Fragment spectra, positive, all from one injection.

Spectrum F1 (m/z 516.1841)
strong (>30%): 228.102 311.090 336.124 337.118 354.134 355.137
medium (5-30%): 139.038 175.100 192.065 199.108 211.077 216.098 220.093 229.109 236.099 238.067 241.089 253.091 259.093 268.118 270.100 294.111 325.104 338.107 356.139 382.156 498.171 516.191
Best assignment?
Neutral losses: H2O to 498.171, C6H10O5 to 354.134. Observed at 2.0 min.

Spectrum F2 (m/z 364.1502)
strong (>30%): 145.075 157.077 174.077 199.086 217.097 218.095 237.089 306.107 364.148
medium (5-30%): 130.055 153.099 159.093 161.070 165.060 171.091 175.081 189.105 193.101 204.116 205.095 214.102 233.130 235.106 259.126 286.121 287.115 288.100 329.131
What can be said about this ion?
Neutral losses: C5H7NO3 to 235.106, C8H13NO5 to 161.070. Best ion formula, uncertain: C17H22N3O6+. Estimated probability 0.50. Observed at 2.4 min.

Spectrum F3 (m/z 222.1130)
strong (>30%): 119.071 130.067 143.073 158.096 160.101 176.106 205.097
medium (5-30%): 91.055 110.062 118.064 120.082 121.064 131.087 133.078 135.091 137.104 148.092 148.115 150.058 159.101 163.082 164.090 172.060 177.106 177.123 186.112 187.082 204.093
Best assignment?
Neutral losses: CH2O2 + H2O to 158.096. Likely formula C12H15NO3 ([M+H]+, ion C12H16NO3+). Observed at 2.3 min.

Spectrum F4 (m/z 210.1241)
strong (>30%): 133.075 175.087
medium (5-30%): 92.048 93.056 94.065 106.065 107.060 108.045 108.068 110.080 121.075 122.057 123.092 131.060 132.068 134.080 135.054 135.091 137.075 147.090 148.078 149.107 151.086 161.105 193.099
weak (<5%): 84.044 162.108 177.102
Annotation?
Neutral losses: H2O + NH3 to 175.087. Assigned ions: 175.087 C10H11N2O+, 133.075 C8H9N2+, 131.060 C8H7N2+, 108.045 C6H6NO+. Best ion formula, uncertain: C10H16N3O2+. Estimated probability 0.54. Observed at 0.8 min.

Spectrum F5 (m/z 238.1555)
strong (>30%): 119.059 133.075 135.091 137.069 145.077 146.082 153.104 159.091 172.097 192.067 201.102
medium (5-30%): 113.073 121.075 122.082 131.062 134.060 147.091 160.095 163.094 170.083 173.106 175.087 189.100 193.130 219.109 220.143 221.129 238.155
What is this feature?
Neutral losses: NH3 to 221.129. Peaks explained: 220.143 C12H18N3O+, 175.087 C10H11N2O+, 173.106 C11H13N2+, 159.091 C10H11N2+, 145.077 C9H9N2+, 133.075 C8H9N2+. Best ion formula, uncertain: C12H20N3O2+. Observed at 2.3 min.

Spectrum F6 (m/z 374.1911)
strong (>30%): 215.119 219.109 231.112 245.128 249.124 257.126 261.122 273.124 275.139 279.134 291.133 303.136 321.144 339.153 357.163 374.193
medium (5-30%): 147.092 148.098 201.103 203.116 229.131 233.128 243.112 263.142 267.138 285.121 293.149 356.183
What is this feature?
Neutral losses: NH3 to 357.163, H2O + NH3 to 339.153. Fragment formulas: 357.163 C16H25N2O7+, 339.153 C16H23N2O6+, 321.144 C16H21N2O5+. Best ion formula, uncertain: C16H28N3O7+. Estimated probability 0.72. Observed at 2.3 min.

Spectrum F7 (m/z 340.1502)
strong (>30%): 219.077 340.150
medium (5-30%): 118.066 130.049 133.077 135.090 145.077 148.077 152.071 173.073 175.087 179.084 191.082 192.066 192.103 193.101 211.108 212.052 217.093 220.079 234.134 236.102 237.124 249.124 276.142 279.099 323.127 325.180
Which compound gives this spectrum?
Neutral losses: C5H7NO3 to 211.108. Likely formula C15H21N3O6 ([M+H]+, ion C15H22N3O6+). Estimated probability 0.80. Observed at 1.4 min.

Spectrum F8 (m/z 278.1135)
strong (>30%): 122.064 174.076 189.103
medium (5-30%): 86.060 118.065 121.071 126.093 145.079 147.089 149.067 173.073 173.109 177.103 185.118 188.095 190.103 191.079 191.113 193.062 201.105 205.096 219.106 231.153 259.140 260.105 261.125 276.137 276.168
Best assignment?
Main product ions: 189.103 C11H13N2O+, 177.103 C10H13N2O+, 174.076 C7H12NO4+, 86.060 C4H8NO+. Best ion formula, uncertain: C13H16N3O4+. Observed at 2.0 min.

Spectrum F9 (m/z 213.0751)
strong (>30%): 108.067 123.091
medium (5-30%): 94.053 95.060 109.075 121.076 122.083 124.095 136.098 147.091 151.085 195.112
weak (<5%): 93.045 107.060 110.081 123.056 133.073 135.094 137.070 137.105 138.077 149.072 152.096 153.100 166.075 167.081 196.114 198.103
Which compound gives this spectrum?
Small ions: 95.060 C5H7N2+. Observed at 0.3 min.

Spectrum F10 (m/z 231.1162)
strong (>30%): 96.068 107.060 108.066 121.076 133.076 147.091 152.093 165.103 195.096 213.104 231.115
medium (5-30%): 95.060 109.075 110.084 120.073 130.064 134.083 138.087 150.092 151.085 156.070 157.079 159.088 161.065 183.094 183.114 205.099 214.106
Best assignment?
Neutral losses: H2O to 213.104, 2 H2O to 195.096. Small ions: 95.060 C5H7N2+. Formula candidates: C10H19N2O2S+ (67% of fragment height). Observed at 1.8 min.

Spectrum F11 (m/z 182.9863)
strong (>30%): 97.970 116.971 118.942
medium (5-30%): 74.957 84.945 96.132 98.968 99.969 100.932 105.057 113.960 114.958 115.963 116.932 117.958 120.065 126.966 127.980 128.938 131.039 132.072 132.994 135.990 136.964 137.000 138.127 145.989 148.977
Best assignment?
Likely inorganic or metal-containing ion. This scan alone may not settle the call. Estimated probability 0.73. Observed at 0.0 min.

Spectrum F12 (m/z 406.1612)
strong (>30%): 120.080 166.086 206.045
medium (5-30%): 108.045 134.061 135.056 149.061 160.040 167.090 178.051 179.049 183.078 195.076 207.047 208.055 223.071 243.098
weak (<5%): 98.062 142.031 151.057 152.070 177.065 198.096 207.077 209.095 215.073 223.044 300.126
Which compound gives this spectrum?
Likely formula C19H23N3O7 ([M+H]+, ion C19H24N3O7+). Estimated probability 0.83. Observed at 1.3 min.

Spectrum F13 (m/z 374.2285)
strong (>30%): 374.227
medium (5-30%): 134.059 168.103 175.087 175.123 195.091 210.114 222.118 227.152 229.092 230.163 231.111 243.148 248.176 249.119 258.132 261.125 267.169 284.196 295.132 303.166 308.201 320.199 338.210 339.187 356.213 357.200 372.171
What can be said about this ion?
Neutral losses: NH3 to 357.200. Best ion formula, uncertain: C17H32N3O6+. Estimated probability 0.54. Observed at 1.9 min.

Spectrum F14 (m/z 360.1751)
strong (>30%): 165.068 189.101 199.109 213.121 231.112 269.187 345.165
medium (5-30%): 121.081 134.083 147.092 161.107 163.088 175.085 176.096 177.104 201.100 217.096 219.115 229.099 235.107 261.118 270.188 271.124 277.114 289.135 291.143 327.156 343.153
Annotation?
Small ions: 161.107 C10H13N2+. Observed at 1.5 min.

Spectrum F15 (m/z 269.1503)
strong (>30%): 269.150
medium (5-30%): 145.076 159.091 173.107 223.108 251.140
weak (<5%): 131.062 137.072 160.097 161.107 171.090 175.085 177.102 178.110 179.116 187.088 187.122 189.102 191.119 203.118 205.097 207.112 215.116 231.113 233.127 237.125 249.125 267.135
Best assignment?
Neutral losses: H2O to 251.140, CH4O to 237.125, C2H6O to 223.108. Likely formula C13H20N2O4 ([M+H]+, ion C13H21N2O4+). Estimated probability 0.87. Observed at 0.6 min.

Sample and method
Organism: Solanum tuberosum
MS platform: maXis Impact
Material: potato tuber
Method: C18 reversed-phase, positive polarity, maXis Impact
Treatment: Chips
Flesh color: Red
Strain: Mountain Rose
Data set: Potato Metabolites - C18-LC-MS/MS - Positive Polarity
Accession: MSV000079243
